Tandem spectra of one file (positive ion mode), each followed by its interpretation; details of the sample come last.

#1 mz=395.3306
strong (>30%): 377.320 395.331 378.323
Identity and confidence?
Tentative composition C28H43O+. Class: Steroids and steroid derivatives.
Annotated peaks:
- 395.331 precursor
- 377.320 C28H41+ loss of H2O

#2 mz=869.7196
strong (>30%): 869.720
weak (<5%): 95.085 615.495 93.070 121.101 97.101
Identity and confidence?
Tentative composition C53H98NaO7+. Another ion of the same compound would help confirm this.
Annotated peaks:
- 869.720 precursor
- 615.495 C37H68NaO5+
- 121.101 C9H13+
- 97.101 C7H13+
- 95.085 C7H11+
- 93.070 C7H9+

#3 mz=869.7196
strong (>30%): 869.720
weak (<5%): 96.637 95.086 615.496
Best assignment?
Tentative composition C53H98NaO7+. Another ion of the same compound would help confirm this.

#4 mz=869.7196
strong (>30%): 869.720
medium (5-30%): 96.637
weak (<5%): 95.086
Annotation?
Tentative composition C53H98NaO7+. Another ion of the same compound would help confirm this.

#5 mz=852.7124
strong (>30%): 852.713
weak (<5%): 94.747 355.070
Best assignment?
Tentative composition C53H96NaO6+. The selected precursor is its M+1 isotope peak.

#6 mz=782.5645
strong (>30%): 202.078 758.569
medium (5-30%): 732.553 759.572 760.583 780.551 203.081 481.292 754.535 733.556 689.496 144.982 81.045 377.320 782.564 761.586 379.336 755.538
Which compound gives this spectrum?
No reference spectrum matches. No confident formula. Precursor loses C2H4 to 754.535. Fragments with one fitting formula: 81.045 C4H5N2+.

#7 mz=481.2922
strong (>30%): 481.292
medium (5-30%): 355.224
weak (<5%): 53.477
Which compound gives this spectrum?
Tentative composition C28H42NaO5+. This scan alone may not settle the call.
Annotated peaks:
- 481.292 precursor
- 355.224 C21H32NaO3+

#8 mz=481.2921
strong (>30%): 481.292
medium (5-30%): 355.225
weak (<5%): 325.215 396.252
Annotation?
Tentative composition C28H42NaO5+. Class: Prenol lipids.
Annotated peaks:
- 481.292 precursor
- 355.225 C21H32NaO3+
- 325.215 C20H30NaO2+

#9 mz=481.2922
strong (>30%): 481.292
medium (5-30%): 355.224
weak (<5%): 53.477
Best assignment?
Tentative composition C28H42NaO5+. This scan alone may not settle the call.
Annotated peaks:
- 481.292 precursor
- 355.224 C21H32NaO3+

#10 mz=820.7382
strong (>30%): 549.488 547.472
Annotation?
C51H98NO6+; most likely C51H94O6 as [M+NH4]+. No structure assigned. Class: Glycerolipids.
Annotated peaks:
- 549.488 C35H65O4+
- 547.472 C35H63O4+

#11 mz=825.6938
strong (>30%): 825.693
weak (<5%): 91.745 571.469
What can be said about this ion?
The ion is C51H94NaO6+. Another ion of the same compound would help confirm this.

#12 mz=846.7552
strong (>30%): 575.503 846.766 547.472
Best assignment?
Tentative composition C53H100NO6+.
Annotated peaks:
- 575.503 C37H67O4+
- 547.472 C35H63O4+

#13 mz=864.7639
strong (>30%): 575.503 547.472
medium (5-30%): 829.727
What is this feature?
C53H102NO7+; most likely C53H98O7 as [M+NH4]+. No structure assigned. Class: Glycerolipids.
Annotated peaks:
- 829.727 C53H97O6+ loss of H2O + NH3
- 575.503 C37H67O4+
- 547.472 C35H63O4+

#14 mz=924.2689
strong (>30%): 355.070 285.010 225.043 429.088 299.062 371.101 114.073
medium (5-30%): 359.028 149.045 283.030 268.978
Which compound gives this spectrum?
Reads as siloxane background ion.

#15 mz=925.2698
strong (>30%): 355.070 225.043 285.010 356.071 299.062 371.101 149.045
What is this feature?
Reads as siloxane background ion.

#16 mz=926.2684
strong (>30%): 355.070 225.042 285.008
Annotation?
Reads as siloxane background ion.

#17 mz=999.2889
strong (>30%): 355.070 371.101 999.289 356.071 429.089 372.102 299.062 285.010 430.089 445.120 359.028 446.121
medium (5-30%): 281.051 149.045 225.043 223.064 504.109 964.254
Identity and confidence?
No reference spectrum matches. No confident formula. Precursor loses H2O + NH3 to 964.254. Fragments with one fitting formula: 149.045 C5H9O5+.

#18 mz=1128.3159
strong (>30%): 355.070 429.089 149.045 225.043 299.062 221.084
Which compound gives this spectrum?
Reads as siloxane background ion.

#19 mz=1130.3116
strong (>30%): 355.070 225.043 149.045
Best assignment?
Reads as siloxane background ion.

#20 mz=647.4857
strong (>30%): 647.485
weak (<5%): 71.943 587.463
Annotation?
C37H68NaO7+; most likely C37H68O7 as [M+Na]+. No structure assigned.

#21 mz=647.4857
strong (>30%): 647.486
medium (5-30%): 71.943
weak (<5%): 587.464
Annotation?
C37H68NaO7+; most likely C37H68O7 as [M+Na]+. No structure assigned.

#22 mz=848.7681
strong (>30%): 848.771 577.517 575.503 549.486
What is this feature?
The ion is C53H102NO6+.

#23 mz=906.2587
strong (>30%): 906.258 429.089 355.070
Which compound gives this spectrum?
Reads as siloxane background ion. This scan alone may not settle the call.

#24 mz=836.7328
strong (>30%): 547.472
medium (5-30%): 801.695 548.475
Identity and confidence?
Tentative composition C51H98NO7+.
Annotated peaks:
- 801.695 C51H93O6+ loss of H2O + NH3
- 547.472 C35H63O4+

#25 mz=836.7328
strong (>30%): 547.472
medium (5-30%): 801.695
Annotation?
Tentative composition C51H98NO7+.
Annotated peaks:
- 801.695 C51H93O6+ loss of H2O + NH3
- 547.472 C35H63O4+
